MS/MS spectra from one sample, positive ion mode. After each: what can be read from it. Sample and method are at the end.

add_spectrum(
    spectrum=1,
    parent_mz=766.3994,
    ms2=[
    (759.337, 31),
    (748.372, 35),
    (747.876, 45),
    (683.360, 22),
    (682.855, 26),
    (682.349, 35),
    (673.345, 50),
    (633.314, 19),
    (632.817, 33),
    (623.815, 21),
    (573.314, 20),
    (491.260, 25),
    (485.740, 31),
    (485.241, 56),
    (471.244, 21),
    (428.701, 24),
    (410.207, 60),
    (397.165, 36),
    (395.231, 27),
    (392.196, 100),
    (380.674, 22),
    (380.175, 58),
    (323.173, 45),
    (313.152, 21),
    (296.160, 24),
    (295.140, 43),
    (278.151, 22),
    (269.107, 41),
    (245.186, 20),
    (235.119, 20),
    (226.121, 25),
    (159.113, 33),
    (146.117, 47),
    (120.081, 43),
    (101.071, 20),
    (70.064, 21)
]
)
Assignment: Fragments with one fitting formula: 146.117 C7H16NO2+, 101.071 C4H9N2O+. RT = 4.2 min

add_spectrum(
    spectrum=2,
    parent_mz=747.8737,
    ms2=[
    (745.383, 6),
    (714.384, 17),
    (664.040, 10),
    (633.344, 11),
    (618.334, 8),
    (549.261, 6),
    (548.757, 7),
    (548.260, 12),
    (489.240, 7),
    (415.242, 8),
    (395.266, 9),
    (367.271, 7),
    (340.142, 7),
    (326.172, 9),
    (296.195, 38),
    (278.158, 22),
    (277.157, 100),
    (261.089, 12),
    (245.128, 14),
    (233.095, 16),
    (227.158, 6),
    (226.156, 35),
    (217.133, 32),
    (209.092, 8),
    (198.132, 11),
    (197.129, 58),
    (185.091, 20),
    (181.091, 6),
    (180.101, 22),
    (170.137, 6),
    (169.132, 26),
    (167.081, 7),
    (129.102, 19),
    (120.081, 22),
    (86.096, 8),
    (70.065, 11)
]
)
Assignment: Fragments with one fitting formula: 167.081 C8H11N2O2+, 129.102 C6H13N2O+, 120.081 C8H10N+, 86.096 C5H12N+, 70.065 C4H8N+. RT = 4.2 min

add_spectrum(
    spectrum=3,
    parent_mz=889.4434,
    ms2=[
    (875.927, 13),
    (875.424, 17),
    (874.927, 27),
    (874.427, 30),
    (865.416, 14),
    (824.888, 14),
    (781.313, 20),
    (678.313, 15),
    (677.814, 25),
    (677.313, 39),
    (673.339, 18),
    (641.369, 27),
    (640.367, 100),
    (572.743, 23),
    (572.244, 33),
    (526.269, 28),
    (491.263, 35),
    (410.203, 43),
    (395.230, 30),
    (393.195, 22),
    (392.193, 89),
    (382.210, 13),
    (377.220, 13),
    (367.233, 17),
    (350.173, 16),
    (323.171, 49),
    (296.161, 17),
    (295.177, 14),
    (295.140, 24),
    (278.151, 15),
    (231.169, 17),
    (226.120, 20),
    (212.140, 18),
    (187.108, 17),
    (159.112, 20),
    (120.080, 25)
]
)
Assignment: Fragments with one fitting formula: 159.112 C7H15N2O2+, 120.080 C8H10N+. RT = 4.2 min

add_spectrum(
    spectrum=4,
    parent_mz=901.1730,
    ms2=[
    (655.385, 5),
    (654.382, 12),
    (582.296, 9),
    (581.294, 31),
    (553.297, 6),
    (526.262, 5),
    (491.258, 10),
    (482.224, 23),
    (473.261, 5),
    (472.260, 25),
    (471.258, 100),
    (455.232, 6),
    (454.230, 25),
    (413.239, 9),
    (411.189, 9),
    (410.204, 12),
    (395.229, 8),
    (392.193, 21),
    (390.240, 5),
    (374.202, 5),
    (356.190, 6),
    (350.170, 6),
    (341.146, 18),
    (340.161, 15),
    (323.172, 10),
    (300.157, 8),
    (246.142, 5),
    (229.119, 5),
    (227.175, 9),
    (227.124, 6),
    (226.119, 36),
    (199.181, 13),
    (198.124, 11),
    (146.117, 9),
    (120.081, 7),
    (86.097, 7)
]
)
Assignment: Fragments with one fitting formula: 120.081 C8H10N+, 86.097 C5H12N+. RT = 4.2 min

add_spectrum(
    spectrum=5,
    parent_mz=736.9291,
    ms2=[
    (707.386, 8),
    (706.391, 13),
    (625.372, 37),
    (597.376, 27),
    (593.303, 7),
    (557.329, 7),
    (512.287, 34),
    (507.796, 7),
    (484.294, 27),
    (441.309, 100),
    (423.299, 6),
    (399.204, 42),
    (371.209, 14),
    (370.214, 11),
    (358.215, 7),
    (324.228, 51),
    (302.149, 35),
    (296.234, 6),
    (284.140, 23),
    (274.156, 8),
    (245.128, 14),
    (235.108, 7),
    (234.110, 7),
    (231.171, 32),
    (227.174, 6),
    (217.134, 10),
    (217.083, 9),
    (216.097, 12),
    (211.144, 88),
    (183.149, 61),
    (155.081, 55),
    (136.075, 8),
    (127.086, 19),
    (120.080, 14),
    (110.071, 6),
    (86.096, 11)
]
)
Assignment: Fragments with one fitting formula: 155.081 C7H11N2O2+, 136.075 C8H10NO+, 127.086 C6H11N2O+, 120.080 C8H10N+, 110.071 C5H8N3+, 86.096 C5H12N+. RT = 4.2 min

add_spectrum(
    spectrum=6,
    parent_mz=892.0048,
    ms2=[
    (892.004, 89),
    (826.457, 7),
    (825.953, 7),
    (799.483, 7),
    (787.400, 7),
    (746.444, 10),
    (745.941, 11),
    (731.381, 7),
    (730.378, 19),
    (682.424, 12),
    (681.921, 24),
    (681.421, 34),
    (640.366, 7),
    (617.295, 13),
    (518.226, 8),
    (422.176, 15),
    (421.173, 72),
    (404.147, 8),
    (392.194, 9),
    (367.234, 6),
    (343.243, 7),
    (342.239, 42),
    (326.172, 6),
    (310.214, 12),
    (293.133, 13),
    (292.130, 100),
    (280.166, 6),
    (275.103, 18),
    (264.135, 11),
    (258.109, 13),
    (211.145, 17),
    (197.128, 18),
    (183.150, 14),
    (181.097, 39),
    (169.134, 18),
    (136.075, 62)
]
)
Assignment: Losses from the precursor: C6H10O4 to 745.941. Fragments with one fitting formula: 136.075 C8H10NO+. RT = 4.3 min

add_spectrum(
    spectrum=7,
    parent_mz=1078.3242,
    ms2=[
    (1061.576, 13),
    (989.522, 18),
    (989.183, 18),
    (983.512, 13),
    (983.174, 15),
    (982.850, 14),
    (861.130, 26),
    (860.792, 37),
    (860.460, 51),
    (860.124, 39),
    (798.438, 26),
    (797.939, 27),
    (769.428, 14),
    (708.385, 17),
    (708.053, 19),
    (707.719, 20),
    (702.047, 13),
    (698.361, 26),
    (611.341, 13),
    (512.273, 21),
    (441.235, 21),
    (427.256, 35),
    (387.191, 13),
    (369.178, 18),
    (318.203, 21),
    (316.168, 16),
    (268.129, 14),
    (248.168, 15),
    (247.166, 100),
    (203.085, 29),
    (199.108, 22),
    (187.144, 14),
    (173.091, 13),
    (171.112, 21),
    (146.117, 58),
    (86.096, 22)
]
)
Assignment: Fragments with one fitting formula: 173.091 C7H13N2O3+, 171.112 C8H15N2O2+, 146.117 C7H16NO2+, 86.096 C5H12N+. RT = 4.3 min

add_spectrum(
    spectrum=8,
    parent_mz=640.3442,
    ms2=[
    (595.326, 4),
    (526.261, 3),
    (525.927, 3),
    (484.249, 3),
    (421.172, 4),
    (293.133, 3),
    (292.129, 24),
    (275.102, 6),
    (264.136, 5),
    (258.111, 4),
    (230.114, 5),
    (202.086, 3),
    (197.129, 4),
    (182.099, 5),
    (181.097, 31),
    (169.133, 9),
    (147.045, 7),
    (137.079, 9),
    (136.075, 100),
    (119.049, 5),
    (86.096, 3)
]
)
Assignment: Fragments with one fitting formula: 169.133 C9H17N2O+, 136.075 C8H10NO+. RT = 4.4 min

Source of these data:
Organism or sample type: Mus musculus
Mass spectrometer: impact
Study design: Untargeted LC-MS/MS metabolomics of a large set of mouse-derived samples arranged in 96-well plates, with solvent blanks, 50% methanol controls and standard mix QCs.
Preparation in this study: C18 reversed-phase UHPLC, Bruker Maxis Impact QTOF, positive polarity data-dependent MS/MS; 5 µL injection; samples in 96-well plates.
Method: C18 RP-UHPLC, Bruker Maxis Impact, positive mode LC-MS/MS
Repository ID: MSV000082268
